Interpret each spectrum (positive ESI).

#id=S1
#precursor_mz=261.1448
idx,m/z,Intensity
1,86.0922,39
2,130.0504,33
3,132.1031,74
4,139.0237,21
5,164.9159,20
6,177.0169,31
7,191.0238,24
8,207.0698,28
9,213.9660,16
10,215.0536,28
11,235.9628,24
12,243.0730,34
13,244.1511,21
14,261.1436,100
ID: Mass differences fit C5H7NO3 to 132.1031. Ion formula C11H21N2O5+; adduct and structure open. A better scan would help confirm this. Retention 102 s.

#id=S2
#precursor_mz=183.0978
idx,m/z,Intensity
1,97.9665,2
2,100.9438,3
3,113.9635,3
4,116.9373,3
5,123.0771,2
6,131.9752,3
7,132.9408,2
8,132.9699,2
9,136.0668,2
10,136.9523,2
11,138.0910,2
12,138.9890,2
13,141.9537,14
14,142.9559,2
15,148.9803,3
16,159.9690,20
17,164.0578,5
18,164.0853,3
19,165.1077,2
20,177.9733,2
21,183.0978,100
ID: Reads as inorganic or metal-containing ion. A better scan would help confirm this. Estimated probability 0.66. Retention 84 s.

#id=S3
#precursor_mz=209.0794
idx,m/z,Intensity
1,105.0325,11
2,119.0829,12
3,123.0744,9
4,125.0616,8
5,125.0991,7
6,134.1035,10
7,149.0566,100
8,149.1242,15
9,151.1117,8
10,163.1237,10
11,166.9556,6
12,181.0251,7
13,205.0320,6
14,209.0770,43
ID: Mass differences fit C2H4O2 to 149.0566. Best ion formula, uncertain: C9H14NaO4+. A better scan would help confirm this. Estimated probability 0.72. Retention 73 s.

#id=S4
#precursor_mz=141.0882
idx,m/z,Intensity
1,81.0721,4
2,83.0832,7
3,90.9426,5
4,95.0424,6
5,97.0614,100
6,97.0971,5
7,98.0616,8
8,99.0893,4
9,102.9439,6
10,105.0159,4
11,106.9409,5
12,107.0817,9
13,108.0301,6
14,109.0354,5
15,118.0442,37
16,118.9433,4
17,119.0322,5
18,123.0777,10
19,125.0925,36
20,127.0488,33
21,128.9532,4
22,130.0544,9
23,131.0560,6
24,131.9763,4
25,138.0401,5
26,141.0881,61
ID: Best ion formula, uncertain: C6H14NaO2+. A better scan would help confirm this. Retention 100 s.

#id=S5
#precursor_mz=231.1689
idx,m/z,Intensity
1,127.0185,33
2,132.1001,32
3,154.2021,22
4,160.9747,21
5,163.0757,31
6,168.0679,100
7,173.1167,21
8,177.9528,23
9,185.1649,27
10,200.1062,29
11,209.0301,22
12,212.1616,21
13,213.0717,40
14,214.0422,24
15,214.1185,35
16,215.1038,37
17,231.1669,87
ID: Best ion formula, uncertain: C11H23N2O3+. A better scan would help confirm this. Some main peaks are unassigned, so the spectrum may be mixed. Retention 112 s.

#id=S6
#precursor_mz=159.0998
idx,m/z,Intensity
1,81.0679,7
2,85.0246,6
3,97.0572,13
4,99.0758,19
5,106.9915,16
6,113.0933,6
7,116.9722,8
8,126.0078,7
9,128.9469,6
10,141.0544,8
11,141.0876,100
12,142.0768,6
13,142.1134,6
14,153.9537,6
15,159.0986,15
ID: Mass differences fit H2O to 141.0876. Best ion formula, uncertain: C8H15O3+. A better scan would help confirm this. Retention 107 s.

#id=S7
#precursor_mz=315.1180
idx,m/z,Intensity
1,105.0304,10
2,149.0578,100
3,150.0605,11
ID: Best ion formula, uncertain: C16H20NaO5+. A better scan would help confirm this. Estimated probability 0.54. Retention 86 s.
Candidates for C16H20O5 [M+Na]+, with the chance of each: 2-[2-(2-prop-2-ynoxyethoxy)ethoxy]ethyl benzoate, C#CCOCCOCCOCCOC(=O)c1ccccc1: 0.17; none of these: 0.83

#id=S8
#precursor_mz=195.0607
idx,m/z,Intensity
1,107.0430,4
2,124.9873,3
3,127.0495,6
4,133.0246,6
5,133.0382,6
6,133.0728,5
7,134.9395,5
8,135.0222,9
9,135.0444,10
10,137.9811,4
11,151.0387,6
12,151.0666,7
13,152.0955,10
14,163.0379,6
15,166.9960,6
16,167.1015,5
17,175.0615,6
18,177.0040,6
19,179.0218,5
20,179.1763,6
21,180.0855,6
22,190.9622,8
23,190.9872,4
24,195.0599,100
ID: Best ion formula, uncertain: C8H12NaO4+. A better scan would help confirm this. Retention 115 s.

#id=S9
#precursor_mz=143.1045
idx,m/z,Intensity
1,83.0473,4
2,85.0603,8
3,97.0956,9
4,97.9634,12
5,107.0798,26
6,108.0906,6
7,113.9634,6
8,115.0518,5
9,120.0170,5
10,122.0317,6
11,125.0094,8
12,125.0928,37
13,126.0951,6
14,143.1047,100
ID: Mass differences fit H2O to 125.0928. Best ion formula, uncertain: C6H16NaO2+. Another ion of the same compound would help confirm this. Retention 85 s.

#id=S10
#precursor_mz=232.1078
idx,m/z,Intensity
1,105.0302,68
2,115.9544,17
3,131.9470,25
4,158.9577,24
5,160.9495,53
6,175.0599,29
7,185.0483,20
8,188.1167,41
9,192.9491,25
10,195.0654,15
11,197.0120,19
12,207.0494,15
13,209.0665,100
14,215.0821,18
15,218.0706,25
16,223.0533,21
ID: Mass differences fit NH3 to 215.0821, CO2 to 188.1167. Retention 60 s.

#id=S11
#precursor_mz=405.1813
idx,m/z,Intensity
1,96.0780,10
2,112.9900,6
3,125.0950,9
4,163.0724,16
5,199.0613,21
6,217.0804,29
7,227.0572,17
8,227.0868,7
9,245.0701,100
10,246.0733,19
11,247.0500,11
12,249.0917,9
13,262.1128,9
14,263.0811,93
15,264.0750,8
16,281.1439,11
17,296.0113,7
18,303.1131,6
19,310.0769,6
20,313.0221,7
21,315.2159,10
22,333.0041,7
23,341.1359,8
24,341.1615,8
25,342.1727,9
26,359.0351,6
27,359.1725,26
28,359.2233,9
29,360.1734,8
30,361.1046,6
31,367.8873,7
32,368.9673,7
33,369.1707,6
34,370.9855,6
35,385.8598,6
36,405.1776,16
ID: Mass differences fit CH2O2 to 359.1725. Best ion formula, uncertain: C24H25N2O4+. A better scan would help confirm this. Estimated probability 0.74. Retention 91 s.

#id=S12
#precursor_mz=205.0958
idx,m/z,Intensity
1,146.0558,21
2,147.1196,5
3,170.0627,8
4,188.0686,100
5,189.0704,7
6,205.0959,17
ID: Mass differences fit NH3 to 188.0686. [M+H]+ of C11H12N2O2, probably Tryptophan, NC(Cc1c[nH]c2ccccc12)C(=O)O. A better scan would help confirm this. Estimated probability 0.71. Retention 76 s.
Candidates for C11H12N2O2 [M+H]+, with the chance of each: Tryptophan, NC(Cc1c[nH]c2ccccc12)C(=O)O: 0.71; none of these: 0.29

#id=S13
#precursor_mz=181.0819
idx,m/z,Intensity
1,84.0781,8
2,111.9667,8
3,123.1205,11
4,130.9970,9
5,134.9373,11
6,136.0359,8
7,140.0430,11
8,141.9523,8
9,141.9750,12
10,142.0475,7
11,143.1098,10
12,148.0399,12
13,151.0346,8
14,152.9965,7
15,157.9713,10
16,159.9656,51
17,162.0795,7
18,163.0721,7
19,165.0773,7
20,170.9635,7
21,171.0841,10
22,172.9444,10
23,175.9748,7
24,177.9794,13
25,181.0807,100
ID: Mass differences fit H2O to 163.0721. Best ion formula, uncertain: C8H14NaO3+. Another ion of the same compound would help confirm this. Some main peaks are unassigned, so the spectrum may be mixed. Retention 99 s.

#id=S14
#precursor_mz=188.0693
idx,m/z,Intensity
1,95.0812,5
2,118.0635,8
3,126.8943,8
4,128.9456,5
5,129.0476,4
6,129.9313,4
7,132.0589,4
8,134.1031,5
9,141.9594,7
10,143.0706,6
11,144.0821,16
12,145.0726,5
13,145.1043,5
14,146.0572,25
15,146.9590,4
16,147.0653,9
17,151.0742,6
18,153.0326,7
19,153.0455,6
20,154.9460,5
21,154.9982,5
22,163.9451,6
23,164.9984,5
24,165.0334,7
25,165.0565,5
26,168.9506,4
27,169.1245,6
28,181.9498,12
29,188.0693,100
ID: Mass differences fit H2O + NH3 to 153.0326, C2H2O to 146.0572. Best ion formula, uncertain: C11H10NO2+. Retention 76 s.

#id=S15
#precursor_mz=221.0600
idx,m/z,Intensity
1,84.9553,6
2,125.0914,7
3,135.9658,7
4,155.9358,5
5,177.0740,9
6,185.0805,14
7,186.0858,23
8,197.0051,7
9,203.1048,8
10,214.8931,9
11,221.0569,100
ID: Ion formula C10H10ClN4+; adduct and structure open. A better scan would help confirm this. Retention 86 s.

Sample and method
Species: Homo sapiens
Acquired on: maXis
Study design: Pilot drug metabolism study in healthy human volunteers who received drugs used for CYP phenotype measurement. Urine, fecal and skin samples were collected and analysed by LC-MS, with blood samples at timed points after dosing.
Material: skin
Clinical group: healthy
Project: DrugMetabolism
